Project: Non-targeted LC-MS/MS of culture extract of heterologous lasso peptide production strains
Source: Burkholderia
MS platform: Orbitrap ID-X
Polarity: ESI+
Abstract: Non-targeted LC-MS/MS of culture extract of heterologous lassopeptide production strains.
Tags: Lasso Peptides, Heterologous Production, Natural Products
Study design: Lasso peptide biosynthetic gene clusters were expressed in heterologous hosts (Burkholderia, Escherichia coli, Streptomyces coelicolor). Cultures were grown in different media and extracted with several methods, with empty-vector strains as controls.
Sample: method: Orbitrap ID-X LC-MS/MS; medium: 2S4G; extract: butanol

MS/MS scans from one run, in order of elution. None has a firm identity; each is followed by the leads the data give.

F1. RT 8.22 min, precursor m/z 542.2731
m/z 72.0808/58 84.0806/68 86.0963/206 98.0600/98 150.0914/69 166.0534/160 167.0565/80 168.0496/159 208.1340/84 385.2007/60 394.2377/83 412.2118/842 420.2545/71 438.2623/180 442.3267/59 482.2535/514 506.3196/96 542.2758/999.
Tentative composition C28H41NNaO8+. (p = 0.61).
Peaks:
- 72.0808 C4H10N+
- 84.0806 C5H10N+
- 86.0963 C5H12N+
- 98.0600 C5H8NO+
- 150.0914 C9H12NO+
- 168.0496 C4H10NO6+
- 208.1340 C12H18NO2+
- 385.2007 C23H29O5+ (loss of C5H12NNaO3)
- 394.2377 C25H32NO3+ (loss of C3H9NaO5)
- 412.2118 C24H30NO5+ (loss of C4H11NaO3)
- 420.2545 C27H34NO3+ (loss of CH7NaO5)
- 438.2623 C25H37NNaO4+ (loss of C3H4O4)
- 542.2758 C28H41NNaO8+ (precursor)

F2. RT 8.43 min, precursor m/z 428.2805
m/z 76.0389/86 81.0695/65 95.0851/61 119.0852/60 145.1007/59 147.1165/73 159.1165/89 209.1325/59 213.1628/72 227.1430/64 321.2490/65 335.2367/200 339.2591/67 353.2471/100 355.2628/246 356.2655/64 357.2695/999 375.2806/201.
Tentative composition C26H38NO4+. This scan alone may not settle the call.

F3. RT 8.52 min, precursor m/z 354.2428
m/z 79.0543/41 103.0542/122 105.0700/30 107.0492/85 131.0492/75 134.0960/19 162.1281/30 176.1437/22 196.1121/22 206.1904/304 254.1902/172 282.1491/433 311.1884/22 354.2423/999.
The ion is C23H32NO2+. This scan alone may not settle the call. (p = 0.91).
Peaks:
- 79.0543 C6H7+
- 103.0542 C8H7+
- 105.0700 C8H9+
- 107.0492 C7H7O+
- 131.0492 C9H7O+
- 134.0960 C9H12N+
- 162.1281 C11H16N+ (loss of C12H16O2)
- 176.1437 C12H18N+ (loss of C11H14O2)
- 196.1121 C14H14N+ (loss of C9H18O2)
- 206.1904 C14H24N+ (loss of C9H8O2)
- 254.1902 C18H24N+ (loss of C5H8O2)
- 282.1491 C18H20NO2+ (loss of C5H12)
- 354.2423 C23H32NO2+ (precursor)

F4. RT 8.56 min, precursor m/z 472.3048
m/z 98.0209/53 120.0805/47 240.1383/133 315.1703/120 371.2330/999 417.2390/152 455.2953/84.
The ion is C26H43NNaO5+. This ion alone may not settle the call.

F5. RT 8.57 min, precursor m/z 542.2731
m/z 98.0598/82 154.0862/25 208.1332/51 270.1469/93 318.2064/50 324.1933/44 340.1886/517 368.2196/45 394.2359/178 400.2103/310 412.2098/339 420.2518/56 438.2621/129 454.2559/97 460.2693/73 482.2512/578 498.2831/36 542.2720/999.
[M+Na]+ of C28H41NO8; a weak lead is Thailanstatin D, CC(=O)OC(C)C=CC(=O)NC1CC(C)C(CC=C(C)C=CC2CC3(CO3)CC(CC(=O)O)O2)OC1C or something close to it. (p = 0.51).
Candidates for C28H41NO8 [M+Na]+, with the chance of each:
- Thailanstatin D, CC(=O)OC(C)C=CC(=O)NC1CC(C)C(CC=C(C)C=CC2CC3(CO3)CC(CC(=O)O)O2)OC1C, p=0.28
- Spliceostatin D, C=C1CC(CC(=O)O)OC(C=CC(C)=CCC2OC(C)C(NC(=O)C=CC(C)OC(C)=O)CC2C)C1O, p=0.07
- C=C1OC12CC(C)(O)OC(C=CC(C)=CCC1OC(C)C(NC(=O)C=CC(C)OC(C)=O)CC1C)C2O, p=0.05
- none of these, p=0.60
Peaks:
- 98.0598 C5H8NO+
- 154.0862 C8H12NO2+
- 208.1332 C12H18NO2+
- 270.1469 C15H21NNaO2+
- 318.2064 C19H28NO3+
- 324.1933 C19H27NNaO2+
- 340.1886 C19H27NNaO3+
- 368.2196 C21H31NNaO3+ (loss of C7H10O5)
- 394.2359 C23H33NNaO3+ (loss of C5H8O5)
- 400.2103 C21H31NNaO5+ (loss of C7H10O3)
- 412.2098 C22H31NNaO5+ (loss of C6H10O3)
- 420.2518 C25H35NNaO3+ (loss of C3H6O5)
- 438.2621 C25H37NNaO4+ (loss of C3H4O4)
- 454.2559 C25H37NNaO5+ (loss of C3H4O3)
- 460.2693 C26H38NO6+ (loss of C2H3NaO2)
- 482.2512 C26H37NNaO6+ (loss of C2H4O2)
- 498.2831 C27H41NNaO6+ (loss of CO2)
- 542.2720 C28H41NNaO8+ (precursor)

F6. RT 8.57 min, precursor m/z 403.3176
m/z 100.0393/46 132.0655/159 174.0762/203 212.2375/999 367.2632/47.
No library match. Tentative formulas, best first: C21H43N2O5+ (89% of fragment height). By mass alone: 174.0762 C7H12NO4+, 132.0655 C5H10NO3+.

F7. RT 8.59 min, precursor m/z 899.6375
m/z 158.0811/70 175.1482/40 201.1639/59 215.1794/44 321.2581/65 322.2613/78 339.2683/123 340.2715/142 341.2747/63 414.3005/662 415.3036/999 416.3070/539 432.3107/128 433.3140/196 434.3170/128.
The ion is C52H87N2O10+. Class: Steroids and steroid derivatives. (p = 1.00).
Candidates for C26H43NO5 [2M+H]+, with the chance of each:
- Glycoursodeoxycholic acid, CC(CCC(=O)NCC(=O)O)C1CCC2C3C(O)CC4CC(O)CCC4(C)C3CCC12C, p=0.30
- Glycohyodeoxycholic acid, CC(CCC(=O)NCC(=O)O)C1CCC2C3CC(O)C4CC(O)CCC4(C)C3CCC12C, p=0.07
- none of these, p=0.63
Peaks:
- 158.0811 C7H12NO3+
- 175.1482 C13H19+
- 201.1639 C15H21+
- 215.1794 C16H23+
- 321.2581 C24H33+
- 339.2683 C24H35O+
- 414.3005 C26H40NO3+
- 416.3070 C30H40O+•
- 432.3107 C26H42NO4+
- 434.3170 C30H42O2+•

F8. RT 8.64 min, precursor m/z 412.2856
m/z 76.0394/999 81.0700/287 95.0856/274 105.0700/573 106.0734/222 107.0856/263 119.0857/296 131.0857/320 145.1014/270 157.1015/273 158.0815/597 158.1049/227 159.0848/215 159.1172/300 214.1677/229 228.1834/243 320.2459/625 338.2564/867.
Tentative composition C26H38NO3+. This ion alone may not settle the call. (p = 0.79).
Peaks:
- 76.0394 C2H6NO2+
- 81.0700 C6H9+
- 95.0856 C7H11+
- 105.0700 C8H9+
- 107.0856 C8H11+
- 119.0857 C9H11+
- 131.0857 C10H11+
- 145.1014 C11H13+
- 157.1015 C12H13+
- 158.0815 C7H12NO3+
- 159.1172 C12H15+

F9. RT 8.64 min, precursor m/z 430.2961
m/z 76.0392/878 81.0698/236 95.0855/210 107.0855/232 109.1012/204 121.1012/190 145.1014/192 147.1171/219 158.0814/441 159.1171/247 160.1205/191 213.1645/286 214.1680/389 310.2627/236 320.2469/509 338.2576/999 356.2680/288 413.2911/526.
Tentative composition C26H40NO4+. (p = 0.86).
Peaks:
- 76.0392 C2H6NO2+
- 81.0698 C6H9+
- 95.0855 C7H11+
- 107.0855 C8H11+
- 109.1012 C8H13+
- 121.1012 C9H13+
- 145.1014 C11H13+
- 147.1171 C11H15+
- 158.0814 C7H12NO3+
- 159.1171 C12H15+
- 213.1645 C16H21+
- 413.2911 C26H39NO3+•

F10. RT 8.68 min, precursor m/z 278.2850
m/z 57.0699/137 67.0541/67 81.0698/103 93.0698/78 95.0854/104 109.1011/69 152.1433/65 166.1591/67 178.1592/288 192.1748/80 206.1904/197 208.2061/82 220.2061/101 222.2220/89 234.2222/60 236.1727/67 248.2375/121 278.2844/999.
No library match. Tentative formulas, best first: C19H36N+ (96% of fragment height). Under C19H36N+: fragments: 248.2375 C17H30N+, 234.2222 C16H28N+, 222.2220 C15H28N+, 220.2061 C15H26N+, 208.2061 C14H26N+, 206.1904 C14H24N+, 192.1748 C13H22N+, 178.1592 C12H20N+, 166.1591 C11H20N+, 152.1433 C10H18N+, 109.1011 C8H13+, 95.0854 C7H11+, 93.0698 C7H9+, 81.0698 C6H9+, 67.0541 C5H7+, 57.0699 C4H9+. Losses from the precursor: C4H8 to 222.2220.

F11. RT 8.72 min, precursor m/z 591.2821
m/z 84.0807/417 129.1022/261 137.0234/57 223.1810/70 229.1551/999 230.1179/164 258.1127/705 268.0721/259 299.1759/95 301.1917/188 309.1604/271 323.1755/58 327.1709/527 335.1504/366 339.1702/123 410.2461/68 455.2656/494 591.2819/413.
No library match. Tentative formulas, best first: C32H39N4O7+ (100% of fragment height). By mass alone: 129.1022 C6H13N2O+, 84.0807 C5H10N+. Possible markers: 84.0807 (lysine or pipecolate immonium).

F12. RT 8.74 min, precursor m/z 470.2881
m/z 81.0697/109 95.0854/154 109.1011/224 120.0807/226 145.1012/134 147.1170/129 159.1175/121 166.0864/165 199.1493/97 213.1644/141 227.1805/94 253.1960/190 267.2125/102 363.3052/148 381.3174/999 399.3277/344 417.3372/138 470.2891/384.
The ion is C26H41NNaO5+. This ion alone may not settle the call.

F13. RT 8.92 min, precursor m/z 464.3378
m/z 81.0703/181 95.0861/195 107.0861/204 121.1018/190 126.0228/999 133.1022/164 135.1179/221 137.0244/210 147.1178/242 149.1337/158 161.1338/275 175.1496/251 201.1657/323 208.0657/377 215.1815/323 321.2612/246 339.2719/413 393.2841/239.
The ion is C27H46NO5+. This scan alone may not settle the call.

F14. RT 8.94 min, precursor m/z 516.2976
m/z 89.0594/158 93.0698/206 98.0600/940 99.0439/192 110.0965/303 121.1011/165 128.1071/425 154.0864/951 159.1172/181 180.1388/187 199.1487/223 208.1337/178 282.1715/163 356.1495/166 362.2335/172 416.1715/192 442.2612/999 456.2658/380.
The ion is C29H42NO7+. (p = 0.98).
Peaks:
- 93.0698 C7H9+
- 98.0600 C5H8NO+
- 99.0439 C5H7O2+
- 110.0965 C7H12N+
- 121.1011 C9H13+
- 128.1071 C7H14NO+
- 154.0864 C8H12NO2+
- 159.1172 C12H15+
- 180.1388 C11H18NO+
- 199.1487 C15H19+
- 208.1337 C12H18NO2+
- 356.1495 C20H22NO5+ (loss of C9H20O2)
- 362.2335 C21H32NO4+ (loss of C8H10O3)
- 416.1715 C22H26NO7+ (loss of C7H16)

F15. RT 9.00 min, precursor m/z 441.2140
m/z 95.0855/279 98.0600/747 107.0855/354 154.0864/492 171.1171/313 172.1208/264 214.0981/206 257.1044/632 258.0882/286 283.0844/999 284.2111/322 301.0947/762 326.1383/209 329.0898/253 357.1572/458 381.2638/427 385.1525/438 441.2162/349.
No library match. Formula: undetermined. By mass alone: 171.1171 C13H15+, 154.0864 C8H12NO2+, 107.0855 C8H11+, 98.0600 C5H8NO+, 95.0855 C7H11+.

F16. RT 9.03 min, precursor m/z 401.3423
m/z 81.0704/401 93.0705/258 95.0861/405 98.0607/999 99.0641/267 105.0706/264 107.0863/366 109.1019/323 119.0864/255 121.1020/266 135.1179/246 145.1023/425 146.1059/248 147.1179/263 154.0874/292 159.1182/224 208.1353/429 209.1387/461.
The ion is C27H45O2+.

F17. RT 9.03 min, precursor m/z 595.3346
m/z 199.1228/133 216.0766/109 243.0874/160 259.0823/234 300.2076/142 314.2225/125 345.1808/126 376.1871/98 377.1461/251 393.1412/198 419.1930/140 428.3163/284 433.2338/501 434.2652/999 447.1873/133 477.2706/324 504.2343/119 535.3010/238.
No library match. Tentative formulas, best first: C29H47N4O9+ (100% of fragment height). The first would be C29H46N4O9 as [M+H]+. Under C29H47N4O9+: main product ions: 535.3010 C28H43N2O8+, 477.2706 C24H37N4O6+, 434.2652 C23H36N3O5+, 433.2338 C23H33N2O6+, 428.3163 C27H42NO3+, 419.1930 C20H27N4O6+, 393.1412 C17H21N4O7+, 377.1461 C17H21N4O6+, 376.1871 C19H26N3O5+, 345.1808 C19H25N2O4+, 314.2225 C19H28N3O+, 300.2076 C18H26N3O+, 216.0766 C11H10N3O2+, 199.1228 C13H15N2+.

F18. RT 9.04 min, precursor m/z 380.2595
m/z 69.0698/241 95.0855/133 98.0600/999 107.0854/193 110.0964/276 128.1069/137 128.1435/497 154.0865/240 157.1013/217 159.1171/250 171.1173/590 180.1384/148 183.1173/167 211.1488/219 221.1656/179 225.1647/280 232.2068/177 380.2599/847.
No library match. Tentative formulas, best first: C25H34NO2+ (92% of fragment height). The first would be C25H33NO2 as [M+H]+. Under C25H34NO2+: main product ions: 232.2068 C16H26N+, 225.1647 C17H21+, 211.1488 C16H19+, 183.1173 C14H15+, 180.1384 C11H18NO+, 171.1173 C13H15+, 159.1171 C12H15+, 157.1013 C12H13+, 154.0865 C8H12NO2+, 128.1435 C8H18N+, 128.1069 C7H14NO+, 110.0964 C7H12N+, 107.0854 C8H11+, 98.0600 C5H8NO+, 95.0855 C7H11+, 69.0698 C5H9+.

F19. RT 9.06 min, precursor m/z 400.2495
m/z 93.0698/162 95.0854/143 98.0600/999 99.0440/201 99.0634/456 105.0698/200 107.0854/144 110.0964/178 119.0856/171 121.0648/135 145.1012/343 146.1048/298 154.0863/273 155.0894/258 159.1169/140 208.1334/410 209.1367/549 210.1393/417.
Tentative composition C24H34NO4+. This scan alone may not settle the call. (p = 0.77).
Peaks:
- 93.0698 C7H9+
- 95.0854 C7H11+
- 98.0600 C5H8NO+
- 99.0440 C5H7O2+
- 105.0698 C8H9+
- 107.0854 C8H11+
- 110.0964 C7H12N+
- 119.0856 C9H11+
- 121.0648 C8H9O+
- 145.1012 C11H13+
- 154.0863 C8H12NO2+
- 159.1169 C12H15+
- 208.1334 C12H18NO2+ (loss of C12H16O2)

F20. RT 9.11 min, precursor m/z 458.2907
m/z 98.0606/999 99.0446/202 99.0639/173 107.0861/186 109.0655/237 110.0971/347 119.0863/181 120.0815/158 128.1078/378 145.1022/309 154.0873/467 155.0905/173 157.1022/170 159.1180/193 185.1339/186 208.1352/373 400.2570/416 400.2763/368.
The ion is C27H40NO5+. This scan alone may not settle the call. (p = 0.98).
Peaks:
- 98.0606 C5H8NO+
- 99.0446 C5H7O2+
- 107.0861 C8H11+
- 109.0655 C7H9O+
- 110.0971 C7H12N+
- 119.0863 C9H11+
- 120.0815 C8H10N+
- 128.1078 C7H14NO+
- 145.1022 C11H13+
- 154.0873 C8H12NO2+
- 157.1022 C12H13+

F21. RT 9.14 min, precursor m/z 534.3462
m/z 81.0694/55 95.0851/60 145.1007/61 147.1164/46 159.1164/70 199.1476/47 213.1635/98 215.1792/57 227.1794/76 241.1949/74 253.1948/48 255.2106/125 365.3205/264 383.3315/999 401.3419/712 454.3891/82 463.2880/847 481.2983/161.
Ion C27H52NO7S+, likely [M+NH4]+ of C27H48O7S; structure open.

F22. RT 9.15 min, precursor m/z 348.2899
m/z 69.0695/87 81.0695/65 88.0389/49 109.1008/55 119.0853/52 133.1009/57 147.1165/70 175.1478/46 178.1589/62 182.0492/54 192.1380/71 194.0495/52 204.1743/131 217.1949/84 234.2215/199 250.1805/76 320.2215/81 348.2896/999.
Tentative composition C22H38NO2+. (p = 0.89).
Peaks:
- 69.0695 C5H9+
- 81.0695 C6H9+
- 88.0389 C3H6NO2+
- 109.1008 C8H13+
- 119.0853 C9H11+
- 133.1009 C10H13+
- 147.1165 C11H15+
- 175.1478 C13H19+ (loss of C9H19NO2)
- 178.1589 C12H20N+ (loss of C10H18O2)
- 192.1380 C12H18NO+ (loss of C10H20O)
- 204.1743 C14H22N+ (loss of C8H16O2)
- 217.1949 C16H25+ (loss of C6H13NO2)
- 234.2215 C16H28N+ (loss of C6H10O2)
- 250.1805 C15H24NO2+ (loss of C7H14)
- 348.2896 C22H38NO2+ (precursor)

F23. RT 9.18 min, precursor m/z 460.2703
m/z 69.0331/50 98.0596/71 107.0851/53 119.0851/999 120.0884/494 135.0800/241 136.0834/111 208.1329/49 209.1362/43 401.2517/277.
Tentative composition C26H38NO6+. This ion alone may not settle the call. (p = 0.56).
Peaks:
- 69.0331 C4H5O+
- 98.0596 C5H8NO+
- 107.0851 C8H11+
- 119.0851 C9H11+
- 135.0800 C9H11O+
- 208.1329 C12H18NO2+

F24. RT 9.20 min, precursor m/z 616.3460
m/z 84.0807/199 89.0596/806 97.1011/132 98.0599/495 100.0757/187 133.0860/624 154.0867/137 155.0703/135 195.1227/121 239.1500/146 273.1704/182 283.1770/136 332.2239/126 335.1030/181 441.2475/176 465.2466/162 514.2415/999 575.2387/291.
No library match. Formula: undetermined. By mass alone: 155.0703 C8H11O3+, 154.0867 C8H12NO2+, 133.0860 C6H13O3+, 100.0757 C5H10NO+, 98.0599 C5H8NO+, 97.1011 C7H13+, 89.0596 C4H9O2+, 84.0807 C5H10N+. Possible markers: 133.0860 (polyethylene glycol unit), 89.0596 (polyethylene glycol unit), 84.0807 (lysine or pipecolate immonium).

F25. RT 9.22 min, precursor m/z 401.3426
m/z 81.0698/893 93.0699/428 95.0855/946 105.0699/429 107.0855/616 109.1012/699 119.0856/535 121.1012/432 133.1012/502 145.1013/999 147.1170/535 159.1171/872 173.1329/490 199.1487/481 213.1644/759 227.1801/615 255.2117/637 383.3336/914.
Likely 5beta-cholestane-3alpha,7alpha,12alpha,26-tetrol, CC(CO)CCCC(C)C1CCC2C3C(O)CC4CC(O)CCC4(C)C3CC(O)C12C or a close isomer (C27H48O4, [M+H-2H2O]+). Class: Steroids and steroid derivatives. (p = 0.77).
Candidates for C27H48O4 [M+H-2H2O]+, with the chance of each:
- 5beta-cholestane-3alpha,7alpha,12alpha,26-tetrol, CC(CO)CCCC(C)C1CCC2C3C(O)CC4CC(O)CCC4(C)C3CC(O)C12C, p=0.24
- none of these, p=0.76
Peaks:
- 81.0698 C6H9+
- 93.0699 C7H9+
- 95.0855 C7H11+
- 105.0699 C8H9+
- 107.0855 C8H11+
- 109.1012 C8H13+
- 119.0856 C9H11+
- 121.1012 C9H13+
- 133.1012 C10H13+
- 145.1013 C11H13+
- 147.1170 C11H15+
- 159.1171 C12H15+
- 173.1329 C13H17+
- 199.1487 C15H19+
- 213.1644 C16H21+ (loss of C11H24O2)
- 227.1801 C17H23+ (loss of C10H22O2)
- 255.2117 C19H27+ (loss of C8H18O2)
